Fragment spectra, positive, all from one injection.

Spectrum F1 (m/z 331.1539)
major [above 20% of base peak]	81.0705 [C6H9+],91.0548 [C7H7+],98.9846,109.0651 [C7H9O+],137.0597 [C8H9O2+ loss of C11H14O3],151.0754 [C9H11O2+ loss of C10H12O3],189.0910 [C12H13O2+ loss of C7H10O3],227.1065 [C15H15O2+ loss of C4H8O3],255.1014 [C16H15O3+ loss of C3H8O2],287.1280 [C17H19O4+ loss of C2H4O],299.0184
moderate [5-20%]	67.0550 [C5H7+],79.0549 [C6H7+],107.0497 [C7H7O+],119.0496 [C8H7O+],122.0367,129.0700 [C10H9+],149.0598 [C9H9O2+ loss of C10H14O3],157.0646 [C11H9O+ loss of C8H14O4],161.0597 [C10H9O2+ loss of C9H14O3],163.0752 [C10H11O2+ loss of C9H12O3],165.0699 [C13H9+ loss of C6H14O5],167.0849 [C13H11+ loss of C6H12O5],181.0641 [C13H9O+ loss of C6H14O4],195.0802 [C14H11O+ loss of C5H12O4],197.0594 [C13H9O2+ loss of C6H14O3],210.0677,211.0759 [C14H11O2+ loss of C5H12O3],221.0963 [C16H13O+ loss of C3H10O4],223.0757,225.0908 [C15H13O2+ loss of C4H10O3],253.0853 [C16H13O3+ loss of C3H10O2],253.1230 [C17H17O2+ loss of C2H6O3],271.0244,285.1124 [C17H17O4+ loss of C2H6O],316.0218
Annotation?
Ion C19H23O5+, likely [M+H]+ of C19H22O5; structure open. Energy setting: 27.5.

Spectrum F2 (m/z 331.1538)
major [above 20% of base peak]	91.0548 [C7H7+],98.9847,119.0496 [C8H7O+],137.0599 [C8H9O2+ loss of C11H14O3],151.0754 [C9H11O2+ loss of C10H12O3],163.0755 [C10H11O2+ loss of C9H12O3],189.0908 [C12H13O2+ loss of C7H10O3],195.0800 [C14H11O+ loss of C5H12O4],227.1067 [C15H15O2+ loss of C4H8O3],255.1020 [C16H15O3+ loss of C3H8O2],287.1277 [C17H19O4+ loss of C2H4O],313.0821
moderate [5-20%]	81.0705 [C6H9+],95.0495 [C6H7O+],105.0702 [C8H9+],107.0493 [C7H7O+],109.0653 [C7H9O+],121.0650 [C8H9O+],129.0700 [C10H9+],149.0598 [C9H9O2+ loss of C10H14O3],157.0643 [C11H9O+ loss of C8H14O4],161.0601 [C10H9O2+ loss of C9H14O3],165.0702 [C13H9+ loss of C6H14O5],167.0855 [C13H11+ loss of C6H12O5],183.0808 [C13H11O+ loss of C6H12O4],210.0678 [C14H10O2+•],211.0758 [C14H11O2+ loss of C5H12O3],221.0959 [C16H13O+ loss of C3H10O4],225.0910 [C15H13O2+ loss of C4H10O3],253.0856 [C16H13O3+ loss of C3H10O2],253.1229 [C17H17O2+ loss of C2H6O3],271.0706,285.0853,285.1127 [C17H17O4+ loss of C2H6O],313.1434 [C19H21O4+ loss of H2O],316.0915
Best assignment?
Ion C19H23O5+, likely [M+H]+ of C19H22O5; structure open. Energy setting: 27.5.

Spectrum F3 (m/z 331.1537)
major [above 20% of base peak]	81.0705 [C6H9+],91.0548 [C7H7+],98.9847,109.0651 [C7H9O+],119.0493 [C8H7O+],137.0598 [C8H9O2+ loss of C11H14O3],151.0754 [C9H11O2+ loss of C10H12O3],163.0756 [C10H11O2+ loss of C9H12O3],189.0909 [C12H13O2+ loss of C7H10O3],195.0807 [C14H11O+ loss of C5H12O4],227.1063 [C15H15O2+ loss of C4H8O3],255.1016 [C16H15O3+ loss of C3H8O2],271.0237,287.1278 [C17H19O4+ loss of C2H4O],299.0188,316.0209
moderate [5-20%]	122.0365 [C7H6O2+•],129.0700 [C10H9+],149.0600 [C9H9O2+ loss of C10H14O3],157.0648 [C11H9O+ loss of C8H14O4],161.0597 [C10H9O2+ loss of C9H14O3],165.0699 [C13H9+ loss of C6H14O5],167.0854 [C13H11+ loss of C6H12O5],210.0682 [C14H10O2+•],221.0600,223.0751,225.0181,225.0909 [C15H13O2+ loss of C4H10O3],228.0053,253.0148,253.0864 [C16H13O3+ loss of C3H10O2],253.1215,273.0031,283.9955,285.1124 [C17H17O4+ loss of C2H6O],300.9977
Annotation?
Ion C19H23O5+, likely [M+H]+ of C19H22O5; structure open. Energy setting: 27.5.

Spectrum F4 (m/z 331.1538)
major [above 20% of base peak]	81.0705 [C6H9+],91.0548 [C7H7+],98.9846,119.0494 [C8H7O+],137.0597 [C8H9O2+ loss of C11H14O3],151.0754 [C9H11O2+ loss of C10H12O3],163.0753 [C10H11O2+ loss of C9H12O3],165.0698 [C13H9+ loss of C6H14O5],189.0909 [C12H13O2+ loss of C7H10O3],195.0803 [C14H11O+ loss of C5H12O4],227.1064 [C15H15O2+ loss of C4H8O3],255.1018 [C16H15O3+ loss of C3H8O2],287.1273 [C17H19O4+ loss of C2H4O]
moderate [5-20%]	79.0548 [C6H7+],95.0497 [C6H7O+],109.0653 [C7H9O+],122.0362,129.0700 [C10H9+],131.0488 [C9H7O+],149.0598 [C9H9O2+ loss of C10H14O3],157.0649 [C11H9O+ loss of C8H14O4],161.0599 [C10H9O2+ loss of C9H14O3],167.0851 [C13H11+ loss of C6H12O5],181.0653 [C13H9O+ loss of C6H14O4],193.0645,193.1014 [C15H13+ loss of C4H10O5],210.0675 [C14H10O2+•],211.0748 [C14H11O2+ loss of C5H12O3],212.0825,221.0593,223.0754,225.0908 [C15H13O2+ loss of C4H10O3],253.0863 [C16H13O3+ loss of C3H10O2],253.1221 [C17H17O2+ loss of C2H6O3],285.1114,313.1430 [C19H21O4+ loss of H2O]
What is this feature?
Ion C19H23O5+, likely [M+H]+ of C19H22O5; structure open. Energy setting: 27.5.

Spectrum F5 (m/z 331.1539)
major [above 20% of base peak]	79.0549 [C6H7+],81.0706 [C6H9+],91.0548 [C7H7+],98.9847,109.0652 [C7H9O+],137.0598 [C8H9O2+ loss of C11H14O3],151.0754 [C9H11O2+ loss of C10H12O3]
moderate [5-20%]	67.0550 [C5H7+],69.0343 [C4H5O+],107.0493 [C7H7O+],109.0289 [C6H5O2+],119.0493 [C8H7O+],129.0699 [C10H9+],141.0911 [C8H13O2+ loss of C11H10O3],149.0598 [C9H9O2+ loss of C10H14O3],151.0393 [C8H7O3+ loss of C11H16O2],157.0652 [C11H9O+ loss of C8H14O4],161.0592 [C10H9O2+ loss of C9H14O3],163.0753 [C10H11O2+ loss of C9H12O3],165.0703 [C13H9+ loss of C6H14O5],167.0856 [C13H11+ loss of C6H12O5],169.0859 [C9H13O3+ loss of C10H10O2],189.0911 [C12H13O2+ loss of C7H10O3],195.0802 [C14H11O+ loss of C5H12O4],210.0684,221.0601,221.0959 [C16H13O+ loss of C3H10O4],223.0759,225.0908 [C15H13O2+ loss of C4H10O3],227.1071 [C15H15O2+ loss of C4H8O3],253.0863 [C16H13O3+ loss of C3H10O2],253.1228 [C17H17O2+ loss of C2H6O3],255.1019 [C16H15O3+ loss of C3H8O2],285.1129 [C17H17O4+ loss of C2H6O],287.1276 [C17H19O4+ loss of C2H4O],313.1437 [C19H21O4+ loss of H2O]
Best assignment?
Ion C19H23O5+, likely [M+H]+ of C19H22O5; structure open. Energy setting: 27.5.

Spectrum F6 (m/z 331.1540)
major [above 20% of base peak]	81.0705 [C6H9+],91.0548 [C7H7+],95.0860 [C7H11+],98.9846,109.0652 [C7H9O+],123.0804 [C8H11O+],137.0597 [C8H9O2+ loss of C11H14O3],151.0754 [C9H11O2+ loss of C10H12O3],153.0184 [C7H5O4+ loss of C12H18O],189.0906 [C12H13O2+ loss of C7H10O3],285.1209,287.1282 [C17H19O4+ loss of C2H4O],313.1192
moderate [5-20%]	67.0550 [C5H7+],79.0549 [C6H7+],93.0705 [C7H9+],105.0705 [C8H9+],107.0497 [C7H7O+],121.0652 [C8H9O+],129.0701 [C10H9+],149.0599 [C9H9O2+ loss of C10H14O3],157.0650 [C11H9O+ loss of C8H14O4],162.0555,163.0755 [C10H11O2+ loss of C9H12O3],165.0699 [C13H9+ loss of C6H14O5],167.0857 [C13H11+ loss of C6H12O5],189.0657,195.0804 [C14H11O+ loss of C5H12O4],215.0820,227.1061 [C15H15O2+ loss of C4H8O3],229.0978,255.1005,257.0926,271.1062,299.0168,313.0792
Identity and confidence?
Ion C19H23O5+, likely [M+H]+ of C19H22O5; structure open. Energy setting: 27.5.

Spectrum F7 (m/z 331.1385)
major [above 20% of base peak]	67.0551 [C5H7+],81.0705 [C6H9+],98.9846,109.0651 [C7H9O+],137.0598 [C8H9O2+ loss of C7H14O6]
moderate [5-20%]	79.0550 [C6H7+],81.0343 [C5H5O+],91.0548 [C7H7+],93.0702 [C7H9+],105.0704 [C8H9+],109.0286 [C6H5O2+],127.0391 [C6H7O3+],141.0910 [C8H13O2+ loss of C7H10O6],149.0597 [C9H9O2+ loss of C6H14O6],151.0752 [C9H11O2+ loss of C6H12O6],152.0619,153.0700 [C12H9+ loss of C3H14O8],157.0647 [C11H9O+ loss of C4H14O7],165.0701 [C13H9+ loss of C2H14O8],168.0569,181.0647 [C13H9O+ loss of C2H14O7],182.0727,183.0806 [C13H11O+ loss of C2H12O7],185.0596 [C12H9O2+ loss of C3H14O6],195.0806 [C14H11O+ loss of CH12O7],196.0521,197.0604 [C13H9O2+ loss of C2H14O6],210.0675,211.0757 [C14H11O2+ loss of CH12O6],213.0540 [C13H9O3+ loss of C2H14O5],225.0907,228.0777,238.0621,253.0862,271.0966,299.0191
Identity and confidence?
Ion formula probably C15H23O8+. Energy setting: 27.5.

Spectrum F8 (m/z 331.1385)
major [above 20% of base peak]	81.0705 [C6H9+],98.9846,109.0651 [C7H9O+],137.0597 [C8H9O2+ loss of C7H14O6]
moderate [5-20%]	67.0550 [C5H7+],79.0549 [C6H7+],91.0547 [C7H7+],116.9947,127.0392 [C6H7O3+],141.0908 [C8H13O2+ loss of C7H10O6],151.0758 [C9H11O2+ loss of C6H12O6],153.0184 [C7H5O4+ loss of C8H18O4],169.0874,176.9894,285.0866,299.0173,313.0812
minor [below 5%]	69.0343 [C4H5O+],81.0341 [C5H5O+],109.0288 [C6H5O2+],271.0714
Best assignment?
Ion formula probably C15H23O8+. Energy setting: 27.5.

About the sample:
Species named by the depositors: Triadica sebifera
Acquired on: Q Exactive
Title: Reference metabolome of Triadica sebifera, several tissues, redundant spectra removed
